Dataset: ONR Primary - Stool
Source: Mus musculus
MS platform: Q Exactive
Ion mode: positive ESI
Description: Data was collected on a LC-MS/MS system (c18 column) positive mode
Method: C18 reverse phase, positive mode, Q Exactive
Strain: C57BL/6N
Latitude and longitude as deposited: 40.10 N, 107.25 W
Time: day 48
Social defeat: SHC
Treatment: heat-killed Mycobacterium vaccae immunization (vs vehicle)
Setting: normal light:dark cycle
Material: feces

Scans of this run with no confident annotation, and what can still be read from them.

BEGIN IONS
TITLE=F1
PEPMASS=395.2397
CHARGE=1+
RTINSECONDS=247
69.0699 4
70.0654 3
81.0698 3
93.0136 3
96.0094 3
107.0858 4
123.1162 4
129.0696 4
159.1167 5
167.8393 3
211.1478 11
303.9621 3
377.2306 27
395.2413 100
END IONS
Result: Mass differences fit H2O to 377.2306. Peaks explained: 377.2306 C20H34NaO5+, 211.1478 C16H19+. Tentative composition C20H36NaO6+. (p = 0.74)

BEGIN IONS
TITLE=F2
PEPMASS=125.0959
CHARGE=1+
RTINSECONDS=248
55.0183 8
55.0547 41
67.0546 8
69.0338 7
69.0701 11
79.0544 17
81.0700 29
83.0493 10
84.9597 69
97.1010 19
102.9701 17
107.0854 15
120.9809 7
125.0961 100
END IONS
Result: Mass differences fit H2O to 107.0854, CO to 97.1010, C3H6 to 83.0493, C2H6O to 79.0544. Likely formula C8H12O ([M+H]+, ion C8H13O+). (p = 0.75)

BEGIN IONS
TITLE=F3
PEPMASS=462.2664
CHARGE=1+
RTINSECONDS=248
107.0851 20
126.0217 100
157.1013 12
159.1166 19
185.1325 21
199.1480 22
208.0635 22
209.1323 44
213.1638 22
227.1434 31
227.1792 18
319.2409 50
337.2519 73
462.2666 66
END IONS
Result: Tentative composition C26H40NO4S+. (p = 0.64)

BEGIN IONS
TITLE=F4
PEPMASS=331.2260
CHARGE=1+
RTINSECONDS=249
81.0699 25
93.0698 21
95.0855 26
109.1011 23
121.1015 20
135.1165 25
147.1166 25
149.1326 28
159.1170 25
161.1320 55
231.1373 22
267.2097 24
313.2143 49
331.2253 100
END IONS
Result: Mass differences fit CH2O2 + H2O to 267.2097. Likely formula C21H30O3 ([M+H]+, ion C21H31O3+). (p = 0.79)

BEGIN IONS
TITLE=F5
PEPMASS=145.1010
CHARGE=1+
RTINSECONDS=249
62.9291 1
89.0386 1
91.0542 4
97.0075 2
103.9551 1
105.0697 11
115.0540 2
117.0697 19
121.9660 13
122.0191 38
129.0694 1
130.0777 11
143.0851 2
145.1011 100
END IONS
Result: Mass differences fit C2H4 to 117.0697. Fragment formulas: 117.0697 C9H9+, 105.0697 C8H9+, 91.0542 C7H7+. Ion formula C11H13+; adduct and structure open.

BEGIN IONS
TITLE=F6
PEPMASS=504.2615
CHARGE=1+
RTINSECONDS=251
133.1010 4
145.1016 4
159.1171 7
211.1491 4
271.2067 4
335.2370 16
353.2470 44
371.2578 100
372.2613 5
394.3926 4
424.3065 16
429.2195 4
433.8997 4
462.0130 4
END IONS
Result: Mass differences fit SO3 to 424.3065. Likely formula C24H38O8S ([M+NH4]+, ion C24H42NO8S+).

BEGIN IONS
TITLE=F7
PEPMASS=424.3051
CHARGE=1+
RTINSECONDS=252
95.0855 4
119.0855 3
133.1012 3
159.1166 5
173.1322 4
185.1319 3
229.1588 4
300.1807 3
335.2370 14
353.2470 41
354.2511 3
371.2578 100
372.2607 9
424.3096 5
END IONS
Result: Fragment formulas: 371.2578 C24H35O3+, 353.2470 C24H33O2+, 335.2370 C24H31O+, 159.1166 C12H15+. [M+NH4]+ of C24H38O5; probably 3-Dehydrocholic acid, CC(CCC(=O)O)C1CCC2C3C(O)CC4CC(=O)CCC4(C)C3CC(O)C12C or a near isomer. (p = 0.88).
Candidates for C24H38O5 [M+NH4]+, with the chance of each: 3-Dehydrocholic acid, CC(CCC(=O)O)C1CCC2C3C(O)CC4CC(=O)CCC4(C)C3CC(O)C12C: 0.39; other: 0.61

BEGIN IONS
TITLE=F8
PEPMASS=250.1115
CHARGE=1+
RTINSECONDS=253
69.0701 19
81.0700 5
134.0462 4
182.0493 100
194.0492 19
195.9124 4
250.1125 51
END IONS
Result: Mass differences fit C4H8 to 194.0492, C5H8 to 182.0493. Assigned ions: 194.0492 C7H8N5S+, 182.0493 C6H8N5S+, 81.0700 C6H9+, 69.0701 C5H9+. Tentatively N-(3-methylbut-2-enyl)-2-methylsulfanyl-7H-purin-6-amine, CSc1nc(NCC=C(C)C)c2[nH]cnc2n1 (C11H15N5S, [M+H]+). (p = 0.62).
Candidates for C11H15N5S [M+H]+, with the chance of each: N-(3-methylbut-2-enyl)-2-methylsulfanyl-7H-purin-6-amine, CSc1nc(NCC=C(C)C)c2[nH]cnc2n1: 0.62; other: 0.38

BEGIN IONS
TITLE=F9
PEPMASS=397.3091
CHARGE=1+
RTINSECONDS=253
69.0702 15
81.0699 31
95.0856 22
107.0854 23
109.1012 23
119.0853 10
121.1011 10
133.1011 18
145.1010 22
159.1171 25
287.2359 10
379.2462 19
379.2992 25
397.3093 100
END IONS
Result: Mass differences fit H2O to 379.2992. By mass alone: 159.1171 C12H15+, 145.1010 C11H13+, 133.1011 C10H13+, 109.1012 C8H13+, 107.0854 C8H11+, 95.0856 C7H11+, 81.0699 C6H9+, 69.0702 C5H9+. No formula scored well. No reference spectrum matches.

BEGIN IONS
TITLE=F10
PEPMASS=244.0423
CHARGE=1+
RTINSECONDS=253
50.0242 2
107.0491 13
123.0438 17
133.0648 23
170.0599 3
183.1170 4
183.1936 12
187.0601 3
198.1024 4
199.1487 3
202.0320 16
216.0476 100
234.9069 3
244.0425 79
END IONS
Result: Mass differences fit CO to 216.0476, C2H2O to 202.0320. Main product ions: 216.0476 C12H10NOS+, 202.0320 C11H8NOS+, 123.0438 C7H7O2+, 107.0491 C7H7O+. Tentative composition C13H10NO2S+. (p = 0.78)

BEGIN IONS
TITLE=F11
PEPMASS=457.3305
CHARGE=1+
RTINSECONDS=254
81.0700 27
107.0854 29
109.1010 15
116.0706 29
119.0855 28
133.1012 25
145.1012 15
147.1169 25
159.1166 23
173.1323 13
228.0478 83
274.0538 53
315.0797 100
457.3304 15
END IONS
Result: Ion formula C29H45O4+; adduct and structure open. A better scan would help confirm this. Much of the strong signal is not assigned to this ion.

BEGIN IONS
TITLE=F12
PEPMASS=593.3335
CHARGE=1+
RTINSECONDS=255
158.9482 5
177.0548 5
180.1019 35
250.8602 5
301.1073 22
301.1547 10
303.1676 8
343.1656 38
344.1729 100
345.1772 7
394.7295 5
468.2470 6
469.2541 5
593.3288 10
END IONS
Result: Tentatively Urobilinogen, CCC1=C(C)C(Cc2[nH]c(Cc3[nH]c(CC4NC(=O)C(C)=C4CC)c(C)c3CCC(=O)O)c(CCC(=O)O)c2C)NC1=O (C33H44N4O6, [M+H]+). (p = 0.58).
Candidates for C33H44N4O6 [M+H]+, with the chance of each: Urobilinogen, CCC1=C(C)C(Cc2[nH]c(Cc3[nH]c(CC4NC(=O)C(C)=C4CC)c(C)c3CCC(=O)O)c(CCC(=O)O)c2C)NC1=O: 0.58; CCC=C(C)C(Cc1[nH]c(C=C2N=C(CC3NC(=O)C(C)=C3CC)C(C)=C2CCC(=O)O)c(CCC(=O)O)c1C)NC=O: 0.05; other: 0.37

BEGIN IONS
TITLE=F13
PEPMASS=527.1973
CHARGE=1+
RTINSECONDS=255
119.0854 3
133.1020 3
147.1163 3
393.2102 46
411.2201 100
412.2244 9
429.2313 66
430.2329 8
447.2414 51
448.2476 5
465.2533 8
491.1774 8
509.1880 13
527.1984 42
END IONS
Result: Mass differences fit H2O to 509.1880, SO3 to 447.2414. No formula scored well. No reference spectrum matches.

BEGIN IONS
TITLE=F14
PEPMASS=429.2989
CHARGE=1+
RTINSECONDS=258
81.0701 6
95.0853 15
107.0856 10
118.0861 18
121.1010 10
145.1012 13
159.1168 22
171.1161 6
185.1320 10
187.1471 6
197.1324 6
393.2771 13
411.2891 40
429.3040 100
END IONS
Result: Mass differences fit H2O to 411.2891, 2 H2O to 393.2771. By mass alone: 171.1161 C13H15+, 159.1168 C12H15+, 145.1012 C11H13+, 121.1010 C9H13+, 118.0861 C5H12NO2+, 107.0856 C8H11+, 95.0853 C7H11+, 81.0701 C6H9+. No formula scored well. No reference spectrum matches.

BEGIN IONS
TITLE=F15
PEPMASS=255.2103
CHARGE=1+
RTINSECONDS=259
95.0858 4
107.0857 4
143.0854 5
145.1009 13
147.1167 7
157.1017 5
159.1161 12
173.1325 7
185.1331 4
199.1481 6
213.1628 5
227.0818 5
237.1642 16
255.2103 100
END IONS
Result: Mass differences fit C3H6 to 213.1628, C4H8 to 199.1481. By mass alone: 173.1325 C13H17+, 159.1161 C12H15+, 157.1017 C12H13+, 147.1167 C11H15+, 145.1009 C11H13+, 143.0854 C11H11+, 107.0857 C8H11+, 95.0858 C7H11+. No formula scored well. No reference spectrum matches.

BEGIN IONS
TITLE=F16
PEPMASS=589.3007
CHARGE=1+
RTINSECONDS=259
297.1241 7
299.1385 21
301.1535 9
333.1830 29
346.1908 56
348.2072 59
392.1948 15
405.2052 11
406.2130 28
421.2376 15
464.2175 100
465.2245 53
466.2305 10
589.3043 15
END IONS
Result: Fragment formulas: 464.2175 C26H30N3O5+, 348.2072 C22H26N3O+, 346.1908 C22H24N3O+. Likely formula C33H40N4O6 ([M+H]+, ion C33H41N4O6+). (p = 0.84).
Candidates for C33H40N4O6 [M+H]+, with the chance of each: CC=C1C(=CC2=NC(=Cc3[nH]c(CC4NC(=O)C(CC)=C4C)c(C)c3CCC(=O)O)C(CCC(=O)O)=C2C)NC(=O)C1C (in silico): 0.10; other: 0.90

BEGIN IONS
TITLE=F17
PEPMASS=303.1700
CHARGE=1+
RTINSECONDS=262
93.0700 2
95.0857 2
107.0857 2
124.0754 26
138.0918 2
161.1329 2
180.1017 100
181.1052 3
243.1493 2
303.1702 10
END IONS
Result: Tentative composition C17H23N2O3+. (p = 0.53)

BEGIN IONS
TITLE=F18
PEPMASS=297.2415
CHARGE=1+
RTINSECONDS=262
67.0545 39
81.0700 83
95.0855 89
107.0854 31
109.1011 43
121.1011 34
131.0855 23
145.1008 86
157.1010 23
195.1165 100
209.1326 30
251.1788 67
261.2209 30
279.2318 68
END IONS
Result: Mass differences fit H2O to 279.2318, 2 H2O to 261.2209. Ion formula C18H33O3+; adduct and structure open. (p = 0.92)

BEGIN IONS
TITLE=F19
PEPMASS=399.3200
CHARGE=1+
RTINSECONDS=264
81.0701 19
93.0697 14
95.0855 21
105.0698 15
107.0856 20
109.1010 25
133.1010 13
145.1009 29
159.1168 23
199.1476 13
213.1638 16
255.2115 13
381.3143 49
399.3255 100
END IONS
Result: By mass alone: 159.1168 C12H15+, 145.1009 C11H13+, 109.1010 C8H13+, 107.0856 C8H11+, 105.0698 C8H9+, 95.0855 C7H11+, 93.0697 C7H9+, 81.0701 C6H9+. No formula scored well. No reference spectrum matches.

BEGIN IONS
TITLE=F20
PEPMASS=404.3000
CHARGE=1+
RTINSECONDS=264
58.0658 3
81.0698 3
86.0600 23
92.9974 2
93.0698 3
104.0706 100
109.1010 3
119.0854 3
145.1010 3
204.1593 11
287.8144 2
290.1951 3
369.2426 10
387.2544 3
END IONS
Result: Tentative composition C21H42NO6+. A better scan would help confirm this. (p = 0.72)

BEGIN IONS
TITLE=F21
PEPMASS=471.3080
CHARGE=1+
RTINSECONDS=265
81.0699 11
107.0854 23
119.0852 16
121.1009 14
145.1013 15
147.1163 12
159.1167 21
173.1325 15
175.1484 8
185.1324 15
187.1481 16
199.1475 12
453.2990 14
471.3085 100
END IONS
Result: Mass differences fit H2O to 453.2990. Likely formula C29H42O5 ([M+H]+, ion C29H43O5+). (p = 0.80)

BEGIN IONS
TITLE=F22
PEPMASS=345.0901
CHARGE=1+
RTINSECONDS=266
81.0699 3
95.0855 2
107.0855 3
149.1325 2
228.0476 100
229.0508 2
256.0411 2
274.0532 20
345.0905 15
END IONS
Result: Ranked ion formulas (unconfirmed): C17H17N2O4S+ 0.61. If right, neutral C17H16N2O4S, [M+H]+. Assuming C17H17N2O4S+: main product ions: 274.0532 C14H12NO3S+, 228.0476 C13H10NOS+. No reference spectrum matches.

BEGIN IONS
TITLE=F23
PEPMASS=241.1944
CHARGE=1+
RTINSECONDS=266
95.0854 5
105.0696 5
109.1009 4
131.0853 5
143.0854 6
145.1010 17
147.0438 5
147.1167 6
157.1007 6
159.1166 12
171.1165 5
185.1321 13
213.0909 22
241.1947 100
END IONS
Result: Mass differences fit C4H8 to 185.1321. Tentative composition C18H25+. (p = 0.74)

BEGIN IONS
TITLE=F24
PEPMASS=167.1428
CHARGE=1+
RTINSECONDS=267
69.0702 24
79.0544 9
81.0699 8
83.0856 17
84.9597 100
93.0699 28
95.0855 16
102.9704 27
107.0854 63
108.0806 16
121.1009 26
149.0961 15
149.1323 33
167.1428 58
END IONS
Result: Mass differences fit H2O to 149.1323, C2H6O to 121.1009. Ion formula C11H19O+; adduct and structure open. (p = 1.00)

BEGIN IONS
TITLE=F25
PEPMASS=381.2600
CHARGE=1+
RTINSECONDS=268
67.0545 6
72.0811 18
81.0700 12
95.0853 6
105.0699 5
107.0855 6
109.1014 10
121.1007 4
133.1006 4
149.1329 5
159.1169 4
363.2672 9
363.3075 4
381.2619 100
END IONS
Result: Tentative composition C20H38NaO5+. A better scan would help confirm this. (p = 0.70)

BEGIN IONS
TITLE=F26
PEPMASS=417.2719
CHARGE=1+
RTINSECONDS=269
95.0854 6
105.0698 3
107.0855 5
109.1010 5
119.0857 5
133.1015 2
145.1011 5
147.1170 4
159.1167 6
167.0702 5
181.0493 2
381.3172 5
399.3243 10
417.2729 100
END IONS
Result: By mass alone: 159.1167 C12H15+, 147.1170 C11H15+, 145.1011 C11H13+, 119.0857 C9H11+, 109.1010 C8H13+, 107.0855 C8H11+, 105.0698 C8H9+, 95.0854 C7H11+. No formula scored well. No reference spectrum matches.

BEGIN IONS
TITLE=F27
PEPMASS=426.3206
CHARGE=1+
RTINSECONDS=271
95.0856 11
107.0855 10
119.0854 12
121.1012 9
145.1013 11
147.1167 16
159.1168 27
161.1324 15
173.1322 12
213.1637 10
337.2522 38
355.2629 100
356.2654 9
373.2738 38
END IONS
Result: Assigned ions: 373.2738 C24H37O3+, 355.2629 C24H35O2+, 337.2522 C24H33O+, 161.1324 C12H17+, 159.1168 C12H15+, 147.1167 C11H15+. Likely Muricholic acid, CC(CCC(=O)O)C1CCC2C3C(O)C(O)C4CC(O)CCC4(C)C3CCC12C (C24H40O5, [M+NH4]+). (p = 0.73).
Candidates for C24H40O5 [M+NH4]+, with the chance of each: Muricholic acid, CC(CCC(=O)O)C1CCC2C3C(O)C(O)C4CC(O)CCC4(C)C3CCC12C: 0.73; CC(CCC(=O)O)C1CCC2C3C(O)CC4CC(O)CCC4(C)C3C(O)CC12C: 0.05; other: 0.22

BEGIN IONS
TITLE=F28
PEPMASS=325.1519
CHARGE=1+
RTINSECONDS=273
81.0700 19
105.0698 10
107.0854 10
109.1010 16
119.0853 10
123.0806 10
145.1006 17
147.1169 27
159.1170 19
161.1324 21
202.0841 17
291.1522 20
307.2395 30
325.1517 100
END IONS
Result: Ion formula C17H22N2NaO3+; adduct and structure open. This ion alone may not settle the call. (p = 0.97)

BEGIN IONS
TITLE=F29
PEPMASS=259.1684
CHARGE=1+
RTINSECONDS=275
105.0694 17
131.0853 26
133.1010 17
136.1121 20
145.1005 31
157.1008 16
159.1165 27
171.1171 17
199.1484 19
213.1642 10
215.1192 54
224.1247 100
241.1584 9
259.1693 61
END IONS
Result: Mass differences fit CH2O2 to 213.1642, C2H4O2 to 199.1484. Tentative composition C17H23O2+. (p = 0.74)
